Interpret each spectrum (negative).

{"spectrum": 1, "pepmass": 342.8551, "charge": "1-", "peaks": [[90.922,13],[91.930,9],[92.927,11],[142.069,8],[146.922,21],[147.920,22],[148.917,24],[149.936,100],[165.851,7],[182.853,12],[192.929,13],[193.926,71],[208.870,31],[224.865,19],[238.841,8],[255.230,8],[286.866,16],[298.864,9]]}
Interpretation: Reads as inorganic or metal-containing ion. (p = 0.80). Observed at 4.0 min. Collision energy 21.5.

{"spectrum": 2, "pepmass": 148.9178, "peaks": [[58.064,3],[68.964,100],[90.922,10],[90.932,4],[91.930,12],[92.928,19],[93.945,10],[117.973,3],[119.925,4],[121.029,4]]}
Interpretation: Reads as inorganic or metal-containing ion. (p = 0.80). Observed at 4.0 min. Collision energy 21.5.

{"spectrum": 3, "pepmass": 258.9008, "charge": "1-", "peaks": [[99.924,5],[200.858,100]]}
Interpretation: Reads as inorganic or metal-containing ion. This scan alone may not settle the call. (p = 0.78). Observed at 4.0 min. Collision energy 21.5.

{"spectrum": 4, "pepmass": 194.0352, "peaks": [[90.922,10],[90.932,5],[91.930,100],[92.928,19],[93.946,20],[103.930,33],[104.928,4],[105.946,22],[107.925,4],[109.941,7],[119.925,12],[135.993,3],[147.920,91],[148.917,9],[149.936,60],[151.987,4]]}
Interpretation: Reads as inorganic or metal-containing ion. (p = 0.80) The spectrum may be mixed. Observed at 4.0 min. Collision energy 21.5.

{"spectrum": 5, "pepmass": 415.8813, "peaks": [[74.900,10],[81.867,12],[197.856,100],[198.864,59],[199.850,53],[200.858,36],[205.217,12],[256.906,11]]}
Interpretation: Reads as inorganic or metal-containing ion. (p = 0.80). Observed at 3.9 min. Collision energy 21.5.

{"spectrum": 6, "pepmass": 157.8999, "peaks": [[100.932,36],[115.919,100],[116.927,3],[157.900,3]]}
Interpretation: Reads as inorganic or metal-containing ion. (p = 0.80). Observed at 4.0 min. Collision energy 21.5.

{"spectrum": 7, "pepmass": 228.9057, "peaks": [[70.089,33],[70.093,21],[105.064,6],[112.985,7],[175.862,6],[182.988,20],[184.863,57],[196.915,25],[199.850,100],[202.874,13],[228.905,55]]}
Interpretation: Reads as inorganic or metal-containing ion. (p = 0.80) The spectrum may be mixed. Observed at 4.0 min. Collision energy 21.5.

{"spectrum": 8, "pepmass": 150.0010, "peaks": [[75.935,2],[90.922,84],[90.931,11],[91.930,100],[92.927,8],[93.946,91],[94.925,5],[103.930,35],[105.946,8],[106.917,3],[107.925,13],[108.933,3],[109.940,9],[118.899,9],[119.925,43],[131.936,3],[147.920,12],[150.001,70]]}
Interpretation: Reads as inorganic or metal-containing ion. (p = 0.80) The spectrum may be mixed. Observed at 3.9 min. Collision energy 21.5.

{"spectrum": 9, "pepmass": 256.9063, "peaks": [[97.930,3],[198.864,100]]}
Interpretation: Reads as inorganic or metal-containing ion. This scan alone may not settle the call. (p = 0.78). Observed at 4.0 min. Collision energy 21.5.

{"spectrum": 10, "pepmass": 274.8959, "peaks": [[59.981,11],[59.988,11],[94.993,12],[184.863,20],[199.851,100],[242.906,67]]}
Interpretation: Reads as inorganic or metal-containing ion. (p = 0.80). Observed at 4.0 min. Collision energy 21.5.

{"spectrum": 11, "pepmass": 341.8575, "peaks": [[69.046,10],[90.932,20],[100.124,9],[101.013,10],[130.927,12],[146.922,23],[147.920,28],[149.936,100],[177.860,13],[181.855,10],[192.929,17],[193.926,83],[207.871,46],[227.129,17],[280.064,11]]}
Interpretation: Reads as inorganic or metal-containing ion. (p = 0.80). Observed at 4.0 min. Collision energy 21.5.

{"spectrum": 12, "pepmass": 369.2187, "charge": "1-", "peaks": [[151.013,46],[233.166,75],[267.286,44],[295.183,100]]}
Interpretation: Tentative composition C22H29N2O3-. This scan alone may not settle the call. Observed at 3.9 min. Collision energy 21.5.

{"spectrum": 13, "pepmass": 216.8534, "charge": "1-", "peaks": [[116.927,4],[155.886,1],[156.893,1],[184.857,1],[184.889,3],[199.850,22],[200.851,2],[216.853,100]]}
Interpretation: Reads as inorganic or metal-containing ion. (p = 0.80). Observed at 4.0 min. Collision energy 21.5.

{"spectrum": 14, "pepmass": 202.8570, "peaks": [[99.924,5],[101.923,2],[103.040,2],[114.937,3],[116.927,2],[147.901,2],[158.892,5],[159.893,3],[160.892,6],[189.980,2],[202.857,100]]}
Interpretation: Reads as inorganic or metal-containing ion. (p = 0.80). Observed at 3.9 min. Collision energy 21.5.

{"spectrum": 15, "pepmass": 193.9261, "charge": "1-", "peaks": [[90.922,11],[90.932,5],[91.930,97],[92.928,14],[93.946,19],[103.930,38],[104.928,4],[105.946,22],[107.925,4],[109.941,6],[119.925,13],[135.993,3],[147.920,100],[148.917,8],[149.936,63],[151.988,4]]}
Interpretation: Reads as inorganic or metal-containing ion. (p = 0.80). Observed at 3.9 min. Collision energy 21.5.

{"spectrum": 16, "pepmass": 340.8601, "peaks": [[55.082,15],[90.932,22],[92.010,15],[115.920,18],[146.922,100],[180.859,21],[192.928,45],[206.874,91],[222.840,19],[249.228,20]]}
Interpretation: Reads as inorganic or metal-containing ion. (p = 0.80). Observed at 4.0 min. Collision energy 21.5.

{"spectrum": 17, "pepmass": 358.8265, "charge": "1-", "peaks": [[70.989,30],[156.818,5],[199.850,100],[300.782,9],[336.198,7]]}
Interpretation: Reads as inorganic or metal-containing ion. (p = 0.65). Observed at 4.0 min. Collision energy 21.5.

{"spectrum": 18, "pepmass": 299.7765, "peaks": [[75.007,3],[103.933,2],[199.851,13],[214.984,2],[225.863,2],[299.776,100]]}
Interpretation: Reads as inorganic or metal-containing ion. (p = 0.65). Observed at 3.9 min. Collision energy 21.5.

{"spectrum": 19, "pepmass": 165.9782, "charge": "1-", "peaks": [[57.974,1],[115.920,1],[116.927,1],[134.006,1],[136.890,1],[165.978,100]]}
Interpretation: Reads as inorganic or metal-containing ion. (p = 0.80). Observed at 3.9 min. Collision energy 21.5.

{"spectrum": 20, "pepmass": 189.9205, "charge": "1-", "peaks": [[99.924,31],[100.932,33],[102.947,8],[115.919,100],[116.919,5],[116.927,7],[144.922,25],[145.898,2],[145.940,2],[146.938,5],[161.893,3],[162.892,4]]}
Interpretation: Reads as inorganic or metal-containing ion. (p = 0.80). Observed at 3.9 min. Collision energy 21.5.

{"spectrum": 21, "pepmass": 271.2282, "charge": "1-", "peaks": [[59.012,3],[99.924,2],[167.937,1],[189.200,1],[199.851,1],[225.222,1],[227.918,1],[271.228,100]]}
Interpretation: The ion is C16H31O3-. Observed at 4.0 min. Collision energy 21.5.

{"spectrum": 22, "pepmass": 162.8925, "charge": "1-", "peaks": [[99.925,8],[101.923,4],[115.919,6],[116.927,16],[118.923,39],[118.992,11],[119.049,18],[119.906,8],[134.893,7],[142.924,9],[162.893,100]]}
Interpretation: Reads as inorganic or metal-containing ion. This scan alone may not settle the call. (p = 0.78) The spectrum may be mixed. Observed at 3.9 min. Collision energy 21.5.

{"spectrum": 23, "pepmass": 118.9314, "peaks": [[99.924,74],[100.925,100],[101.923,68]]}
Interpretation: Reads as inorganic or metal-containing ion. (p = 0.80) The spectrum may be mixed. Observed at 4.0 min. Collision energy 21.5.

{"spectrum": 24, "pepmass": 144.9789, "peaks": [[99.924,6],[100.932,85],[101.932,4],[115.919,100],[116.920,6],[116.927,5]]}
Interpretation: Reads as inorganic or metal-containing ion. (p = 0.80) The spectrum may be mixed. Observed at 3.9 min. Collision energy 21.5.

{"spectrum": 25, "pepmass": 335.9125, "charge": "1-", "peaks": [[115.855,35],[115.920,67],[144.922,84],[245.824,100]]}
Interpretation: Reads as inorganic or metal-containing ion. (p = 0.80). Observed at 3.9 min. Collision energy 21.5.

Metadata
Species: Solanum lycopersicum
Acquired on: Thermo Q Exactive Plus Orbitrap
Material: roots
Strain: Moneymaker
Extract: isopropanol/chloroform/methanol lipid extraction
Treatment: hypoxia (48 h waterlogging)
Method: C30 reversed phase, negative mode
Sample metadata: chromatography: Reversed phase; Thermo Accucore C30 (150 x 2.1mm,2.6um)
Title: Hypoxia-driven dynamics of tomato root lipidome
